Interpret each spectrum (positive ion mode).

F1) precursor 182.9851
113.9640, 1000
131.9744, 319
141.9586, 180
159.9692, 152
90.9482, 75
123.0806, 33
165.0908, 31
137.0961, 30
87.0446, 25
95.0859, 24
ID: Reads as inorganic or metal-containing ion. A better scan would help confirm this. (p = 0.78). RT 52 s.

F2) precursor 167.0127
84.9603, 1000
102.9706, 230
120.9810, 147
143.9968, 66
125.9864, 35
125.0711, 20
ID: Reads as inorganic or metal-containing ion. (p = 0.80). RT 30 s.

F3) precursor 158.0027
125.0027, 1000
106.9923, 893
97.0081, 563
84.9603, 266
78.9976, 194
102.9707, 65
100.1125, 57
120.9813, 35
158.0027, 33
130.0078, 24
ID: Likely calcium adduct ion: CaC6H4N3+. (p = 0.67). RT 41 s.

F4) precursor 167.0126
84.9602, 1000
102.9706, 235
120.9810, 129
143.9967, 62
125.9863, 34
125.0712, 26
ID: Reads as inorganic or metal-containing ion. (p = 0.80). RT 37 s.

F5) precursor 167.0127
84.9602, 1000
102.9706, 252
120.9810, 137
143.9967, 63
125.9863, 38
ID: Reads as inorganic or metal-containing ion. (p = 0.80). RT 61 s.

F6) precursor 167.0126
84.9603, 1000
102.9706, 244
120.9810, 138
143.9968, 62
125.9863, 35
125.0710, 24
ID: Reads as inorganic or metal-containing ion. (p = 0.80). RT 45 s.

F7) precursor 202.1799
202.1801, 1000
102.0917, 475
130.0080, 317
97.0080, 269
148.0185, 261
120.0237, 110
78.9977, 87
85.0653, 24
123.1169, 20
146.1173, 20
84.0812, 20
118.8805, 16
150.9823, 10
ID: Composition C11H24NO2+; not identified further. RT 41 s.

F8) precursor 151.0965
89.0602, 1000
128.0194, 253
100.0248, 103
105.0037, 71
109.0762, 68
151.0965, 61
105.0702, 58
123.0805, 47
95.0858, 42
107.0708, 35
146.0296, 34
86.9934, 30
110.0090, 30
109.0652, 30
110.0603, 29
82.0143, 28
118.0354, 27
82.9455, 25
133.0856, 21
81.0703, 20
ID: Likely Triethylene glycol, OCCOCCOCCO (C6H14O4, [M+H]+). Likely class: Organooxygen compounds. (p = 0.80). RT 65 s.
Peak assignments: 89.0602 C4H9O2+ (piece *CCOCCO); 151.0965 precursor
Ranked candidates for C6H14O4 [M+H]+: Triethylene glycol, OCCOCCOCCO (80%); not listed (20%)

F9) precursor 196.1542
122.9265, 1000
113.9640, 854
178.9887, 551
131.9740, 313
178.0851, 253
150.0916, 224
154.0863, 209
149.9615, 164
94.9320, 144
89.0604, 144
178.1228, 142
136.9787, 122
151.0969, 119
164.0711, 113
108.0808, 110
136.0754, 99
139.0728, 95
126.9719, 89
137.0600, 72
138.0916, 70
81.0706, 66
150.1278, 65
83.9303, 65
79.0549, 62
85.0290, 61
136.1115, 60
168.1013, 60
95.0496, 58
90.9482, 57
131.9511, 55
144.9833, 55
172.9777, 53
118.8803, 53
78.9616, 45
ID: Best ion formula, uncertain: C8H22NO4+. This spectrum alone may not be enough to confirm it. Some main peaks are unassigned, so the spectrum may be mixed. RT 63 s.

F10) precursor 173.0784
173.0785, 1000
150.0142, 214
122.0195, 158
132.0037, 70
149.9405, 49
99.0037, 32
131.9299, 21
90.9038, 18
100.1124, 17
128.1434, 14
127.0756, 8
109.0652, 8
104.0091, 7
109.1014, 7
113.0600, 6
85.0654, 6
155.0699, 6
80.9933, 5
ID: Best ion formula, uncertain: C6H14NaO4+. A better scan would help confirm this. RT 66 s.

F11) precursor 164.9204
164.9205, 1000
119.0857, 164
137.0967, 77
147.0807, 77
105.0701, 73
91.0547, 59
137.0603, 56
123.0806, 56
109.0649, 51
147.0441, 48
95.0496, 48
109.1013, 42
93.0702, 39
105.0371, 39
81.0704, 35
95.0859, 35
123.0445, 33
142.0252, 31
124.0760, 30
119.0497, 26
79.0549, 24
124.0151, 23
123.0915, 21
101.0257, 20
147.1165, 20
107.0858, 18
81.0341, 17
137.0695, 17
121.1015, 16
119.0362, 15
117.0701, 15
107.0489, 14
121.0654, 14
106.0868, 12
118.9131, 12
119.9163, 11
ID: Formula: undetermined. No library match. RT 35 s.

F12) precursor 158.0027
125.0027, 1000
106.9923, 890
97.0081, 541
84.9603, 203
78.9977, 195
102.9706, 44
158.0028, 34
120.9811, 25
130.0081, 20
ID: Likely calcium adduct ion: CaC6H4N3+. (p = 0.67). RT 47 s.

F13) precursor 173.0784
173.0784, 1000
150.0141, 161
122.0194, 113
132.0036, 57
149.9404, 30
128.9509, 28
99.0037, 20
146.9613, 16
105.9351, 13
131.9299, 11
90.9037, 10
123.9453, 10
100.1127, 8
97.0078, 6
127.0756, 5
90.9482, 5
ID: Best ion formula, uncertain: C6H14NaO4+. A better scan would help confirm this. RT 55 s.

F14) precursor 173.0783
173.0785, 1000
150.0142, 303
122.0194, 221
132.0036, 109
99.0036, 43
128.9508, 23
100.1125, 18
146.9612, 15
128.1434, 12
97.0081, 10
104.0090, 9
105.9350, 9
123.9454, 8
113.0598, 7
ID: Best ion formula, uncertain: C6H14NaO4+. A better scan would help confirm this. RT 44 s.

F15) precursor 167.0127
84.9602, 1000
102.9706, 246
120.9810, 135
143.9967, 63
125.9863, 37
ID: Reads as inorganic or metal-containing ion. (p = 0.80). RT 56 s.

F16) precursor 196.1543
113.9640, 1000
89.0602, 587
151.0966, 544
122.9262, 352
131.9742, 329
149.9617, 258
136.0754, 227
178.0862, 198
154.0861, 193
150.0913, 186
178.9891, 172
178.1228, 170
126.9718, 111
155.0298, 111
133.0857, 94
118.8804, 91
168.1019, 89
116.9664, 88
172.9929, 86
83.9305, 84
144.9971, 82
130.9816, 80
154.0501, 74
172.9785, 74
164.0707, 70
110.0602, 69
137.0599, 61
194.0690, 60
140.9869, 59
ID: Best ion formula, uncertain: C8H22NO4+. This spectrum alone may not be enough to confirm it. Some main peaks are unassigned, so the spectrum may be mixed. RT 58 s.

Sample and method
Acquired on: Q Exactive
Run type: blank
Dataset: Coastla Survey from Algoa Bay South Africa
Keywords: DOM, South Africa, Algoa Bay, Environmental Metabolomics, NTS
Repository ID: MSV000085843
